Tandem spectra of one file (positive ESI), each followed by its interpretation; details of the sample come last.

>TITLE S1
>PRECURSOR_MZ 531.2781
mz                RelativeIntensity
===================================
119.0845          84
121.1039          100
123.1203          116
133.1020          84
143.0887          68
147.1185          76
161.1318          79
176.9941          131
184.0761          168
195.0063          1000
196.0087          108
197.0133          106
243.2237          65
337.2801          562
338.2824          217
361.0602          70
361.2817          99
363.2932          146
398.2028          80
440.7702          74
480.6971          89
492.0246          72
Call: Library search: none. No formula scored well. Low-mass fragments fit 161.1318 C12H17+, 133.1020 C10H13+. RT = 528 s

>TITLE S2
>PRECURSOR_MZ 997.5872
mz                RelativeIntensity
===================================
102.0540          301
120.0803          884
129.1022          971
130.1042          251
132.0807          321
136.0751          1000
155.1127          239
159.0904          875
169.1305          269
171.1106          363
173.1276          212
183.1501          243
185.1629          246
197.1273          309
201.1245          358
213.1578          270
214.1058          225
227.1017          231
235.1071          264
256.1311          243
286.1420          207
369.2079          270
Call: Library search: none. No formula scored well. Low-mass fragments fit 132.0807 C9H10N+, 102.0540 C4H8NO2+. RT = 435 s

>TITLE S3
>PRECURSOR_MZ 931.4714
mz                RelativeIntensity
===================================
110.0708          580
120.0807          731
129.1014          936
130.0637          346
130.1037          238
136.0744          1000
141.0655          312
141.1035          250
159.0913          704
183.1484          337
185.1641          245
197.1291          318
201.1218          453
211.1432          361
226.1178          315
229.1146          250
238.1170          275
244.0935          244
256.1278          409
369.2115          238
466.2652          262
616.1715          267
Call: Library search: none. No formula scored well. RT = 438 s

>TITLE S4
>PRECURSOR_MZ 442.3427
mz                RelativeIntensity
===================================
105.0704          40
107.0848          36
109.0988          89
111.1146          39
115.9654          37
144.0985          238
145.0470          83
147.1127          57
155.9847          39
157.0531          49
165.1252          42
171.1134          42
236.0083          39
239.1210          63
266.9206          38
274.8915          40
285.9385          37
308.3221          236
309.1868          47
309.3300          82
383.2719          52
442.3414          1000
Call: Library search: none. No formula scored well. Mass differences fit C3H9N to 383.2719. Low-mass fragments fit 105.0704 C8H9+. RT = 513 s

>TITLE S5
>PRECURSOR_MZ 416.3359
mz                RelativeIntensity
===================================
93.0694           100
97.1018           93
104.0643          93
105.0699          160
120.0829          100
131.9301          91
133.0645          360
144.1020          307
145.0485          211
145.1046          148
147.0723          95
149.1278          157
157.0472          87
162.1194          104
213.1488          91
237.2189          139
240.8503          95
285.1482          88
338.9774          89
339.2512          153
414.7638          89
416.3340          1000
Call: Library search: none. No formula scored well. Low-mass fragments fit 105.0699 C8H9+, 97.1018 C7H13+, 93.0694 C7H9+. RT = 495 s

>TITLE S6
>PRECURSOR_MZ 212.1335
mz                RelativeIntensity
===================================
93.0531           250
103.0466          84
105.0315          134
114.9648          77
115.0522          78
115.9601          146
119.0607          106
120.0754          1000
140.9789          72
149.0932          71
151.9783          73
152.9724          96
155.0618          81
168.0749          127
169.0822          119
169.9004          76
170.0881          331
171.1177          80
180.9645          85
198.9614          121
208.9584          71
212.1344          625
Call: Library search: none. No formula scored well. RT = 572 s

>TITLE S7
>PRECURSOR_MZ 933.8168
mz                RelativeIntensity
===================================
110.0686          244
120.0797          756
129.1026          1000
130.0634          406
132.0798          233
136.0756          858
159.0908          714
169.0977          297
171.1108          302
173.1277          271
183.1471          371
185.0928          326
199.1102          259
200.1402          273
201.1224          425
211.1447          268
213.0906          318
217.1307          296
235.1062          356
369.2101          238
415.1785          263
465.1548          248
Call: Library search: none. No formula scored well. RT = 433 s

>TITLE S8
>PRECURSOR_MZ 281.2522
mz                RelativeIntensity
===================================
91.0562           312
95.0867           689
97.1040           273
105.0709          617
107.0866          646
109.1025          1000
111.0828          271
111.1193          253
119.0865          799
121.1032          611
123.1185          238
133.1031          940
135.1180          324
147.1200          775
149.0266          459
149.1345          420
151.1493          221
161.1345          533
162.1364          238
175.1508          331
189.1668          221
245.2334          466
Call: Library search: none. No formula scored well. RT = 660 s

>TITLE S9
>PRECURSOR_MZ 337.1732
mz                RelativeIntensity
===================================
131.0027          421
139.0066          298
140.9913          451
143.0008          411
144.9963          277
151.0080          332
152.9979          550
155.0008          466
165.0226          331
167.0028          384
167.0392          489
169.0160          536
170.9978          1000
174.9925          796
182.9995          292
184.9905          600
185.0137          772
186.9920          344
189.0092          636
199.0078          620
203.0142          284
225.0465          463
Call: Reads as calcium adduct ion (CaC12H31N3O3S+). RT = 661 s

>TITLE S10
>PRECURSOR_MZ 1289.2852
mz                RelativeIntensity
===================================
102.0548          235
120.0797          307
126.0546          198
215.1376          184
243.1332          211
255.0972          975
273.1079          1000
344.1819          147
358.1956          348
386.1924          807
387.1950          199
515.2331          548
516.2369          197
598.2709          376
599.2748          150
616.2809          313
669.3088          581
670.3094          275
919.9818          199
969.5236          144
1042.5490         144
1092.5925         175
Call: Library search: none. No formula scored well. Low-mass fragments fit 102.0548 C4H8NO2+. RT = 467 s

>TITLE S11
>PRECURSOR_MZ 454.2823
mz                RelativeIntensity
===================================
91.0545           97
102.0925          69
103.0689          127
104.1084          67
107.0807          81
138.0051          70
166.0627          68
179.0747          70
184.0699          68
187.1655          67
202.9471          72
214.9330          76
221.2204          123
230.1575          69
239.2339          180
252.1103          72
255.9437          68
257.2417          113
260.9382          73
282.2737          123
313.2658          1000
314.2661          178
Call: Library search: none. No formula scored well. Mass differences fit C2H8NO4P to 313.2658. Low-mass fragments fit 91.0545 C7H7+. RT = 514 s

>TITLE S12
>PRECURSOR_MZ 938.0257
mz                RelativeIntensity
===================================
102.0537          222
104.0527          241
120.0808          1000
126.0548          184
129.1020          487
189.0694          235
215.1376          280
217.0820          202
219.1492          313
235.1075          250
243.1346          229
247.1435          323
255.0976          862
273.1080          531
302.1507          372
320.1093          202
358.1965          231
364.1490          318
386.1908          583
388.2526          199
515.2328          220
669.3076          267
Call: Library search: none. No formula scored well. Low-mass fragments fit 102.0537 C4H8NO2+. RT = 466 s

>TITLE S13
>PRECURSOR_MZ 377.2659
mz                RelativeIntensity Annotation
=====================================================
105.0698          360               C8H9+
107.0848          325               C8H11+
117.0688          310               C9H9+
119.0847          496               C9H11+
121.1009          310               C9H13+
131.0846          390               C10H11+
133.1002          711               C10H13+
143.0840          292
145.1004          408               C11H13+
147.1174          610               C11H15+
157.0993          285
159.1158          276               C12H15+
161.1324          367               C12H17+
171.1165          350               C13H15+
175.1464          317
185.1324          422               C14H17+ loss of C7H21NaO4
189.1634          447               C14H21+ loss of C7H17NaO4
203.1792          611               C15H23+ loss of C6H15NaO4
243.2105          291               C18H27+ loss of C3H11NaO4
269.2260          1000              C20H29+ loss of CH9NaO4
287.2372          643               C20H31O+ loss of CH7NaO3
377.2661          319               precursor
Call: A weak lead: MG 18:2, C21H38O4, [M+Na]+. Another ion of the same compound would help confirm this. RT = 615 s

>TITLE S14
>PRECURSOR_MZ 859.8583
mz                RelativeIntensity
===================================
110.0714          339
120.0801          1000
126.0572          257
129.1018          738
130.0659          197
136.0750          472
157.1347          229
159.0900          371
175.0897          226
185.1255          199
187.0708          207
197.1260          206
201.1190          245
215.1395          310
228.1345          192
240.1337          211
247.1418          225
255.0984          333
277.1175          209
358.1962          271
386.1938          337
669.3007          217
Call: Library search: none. No formula scored well. Low-mass fragments fit 130.0659 C9H8N+. Often a marker: 130.0659 (indole methylene); isomers are possible. RT = 475 s

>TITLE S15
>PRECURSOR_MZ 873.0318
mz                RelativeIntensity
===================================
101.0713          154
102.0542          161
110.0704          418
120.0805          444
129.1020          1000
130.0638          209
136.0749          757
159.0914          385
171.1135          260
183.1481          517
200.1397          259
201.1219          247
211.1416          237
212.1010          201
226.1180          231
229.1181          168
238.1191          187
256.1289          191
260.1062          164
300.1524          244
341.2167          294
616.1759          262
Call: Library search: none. No formula scored well. Low-mass fragments fit 102.0542 C4H8NO2+, 101.0713 C4H9N2O+. RT = 439 s

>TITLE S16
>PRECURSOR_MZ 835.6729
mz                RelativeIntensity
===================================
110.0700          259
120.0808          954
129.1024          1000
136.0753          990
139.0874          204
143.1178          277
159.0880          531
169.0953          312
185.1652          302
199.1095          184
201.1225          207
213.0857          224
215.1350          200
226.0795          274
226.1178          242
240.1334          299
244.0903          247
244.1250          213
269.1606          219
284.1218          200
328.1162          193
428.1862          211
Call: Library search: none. No formula scored well. Low-mass fragments fit 139.0874 C7H11N2O+. RT = 463 s

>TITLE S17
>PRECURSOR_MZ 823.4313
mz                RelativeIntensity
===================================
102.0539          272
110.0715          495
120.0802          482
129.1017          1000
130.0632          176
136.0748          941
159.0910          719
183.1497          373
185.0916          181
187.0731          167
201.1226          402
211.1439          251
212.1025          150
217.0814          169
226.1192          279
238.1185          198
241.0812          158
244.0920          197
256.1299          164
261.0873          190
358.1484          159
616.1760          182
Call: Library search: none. No formula scored well. Low-mass fragments fit 102.0539 C4H8NO2+. RT = 439 s

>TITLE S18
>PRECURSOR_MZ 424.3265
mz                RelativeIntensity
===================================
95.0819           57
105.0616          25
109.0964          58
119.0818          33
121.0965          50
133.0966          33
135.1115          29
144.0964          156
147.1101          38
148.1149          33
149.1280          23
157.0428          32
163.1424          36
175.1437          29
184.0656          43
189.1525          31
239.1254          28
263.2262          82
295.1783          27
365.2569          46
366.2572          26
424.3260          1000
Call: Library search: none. No formula scored well. Low-mass fragments fit 163.1424 C7H19N2O2+, 135.1115 C5H15N2O2+. RT = 537 s

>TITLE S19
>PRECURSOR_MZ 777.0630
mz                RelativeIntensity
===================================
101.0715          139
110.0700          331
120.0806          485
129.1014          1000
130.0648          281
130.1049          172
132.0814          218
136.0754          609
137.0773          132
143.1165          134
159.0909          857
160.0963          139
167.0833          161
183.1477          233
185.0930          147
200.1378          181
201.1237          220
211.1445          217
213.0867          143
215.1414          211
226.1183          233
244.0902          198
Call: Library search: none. No formula scored well. Low-mass fragments fit 132.0814 C9H10N+, 130.0648 C9H8N+, 101.0715 C4H9N2O+. Often a marker: 130.0648 (indole methylene); isomers are possible. RT = 434 s

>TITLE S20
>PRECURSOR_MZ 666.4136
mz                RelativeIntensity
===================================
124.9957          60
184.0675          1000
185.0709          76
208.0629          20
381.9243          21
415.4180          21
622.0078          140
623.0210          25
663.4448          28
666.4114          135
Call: Best ion formula, uncertain: C36H61NO8P+. Much of the strong signal is not assigned to this ion. RT = 573 s

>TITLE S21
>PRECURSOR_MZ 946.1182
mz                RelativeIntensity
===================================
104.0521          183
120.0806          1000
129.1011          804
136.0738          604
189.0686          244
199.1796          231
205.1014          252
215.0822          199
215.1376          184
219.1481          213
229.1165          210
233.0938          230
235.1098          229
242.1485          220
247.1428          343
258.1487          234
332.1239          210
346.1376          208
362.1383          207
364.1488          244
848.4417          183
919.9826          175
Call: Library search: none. No formula scored well. RT = 461 s

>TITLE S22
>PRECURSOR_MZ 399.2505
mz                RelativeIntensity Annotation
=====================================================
98.9838           463               H4O4P+
101.0973          86
115.9636          214
116.9714          130
119.9574          73
124.9992          250               C2H6O4P+
126.9686          92
133.9709          64
143.0107          354               C2H8O5P+
159.9676          71
199.0727          1000              C6H16O5P+
200.0760          66
223.0110          76
243.0990          92                C8H20O6P+ loss of C10H20O
244.9237          74
247.9277          85
260.9474          59
287.9522          77
298.9763          63
299.1599          211               C12H28O6P+ loss of C6H12O
320.1283          59
341.2654          87
Call: [M+H]+ of C18H39O7P; best candidate, uncertain: Tri(butoxyethyl)phosphate, CCCCOCCOP(=O)(OCCOCCCC)OCCOCCCC. Class: Organic phosphoric acids and derivatives. RT = 555 s.
Candidates for C18H39O7P [M+H]+, with the chance of each: Tri(butoxyethyl)phosphate, CCCCOCCOP(=O)(OCCOCCCC)OCCOCCCC, p=0.68; tris[1-(2-methylpropoxy)ethyl] phosphate, CC(C)COC(C)OP(=O)(OC(C)OCC(C)C)OC(C)OCC(C)C, p=0.15; other, p=0.17

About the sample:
Sample origin: Homo sapiens
Instrument: maXis
Study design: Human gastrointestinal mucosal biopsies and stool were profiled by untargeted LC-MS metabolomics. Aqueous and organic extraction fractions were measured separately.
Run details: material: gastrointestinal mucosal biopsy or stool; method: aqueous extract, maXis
Project: Human dataset
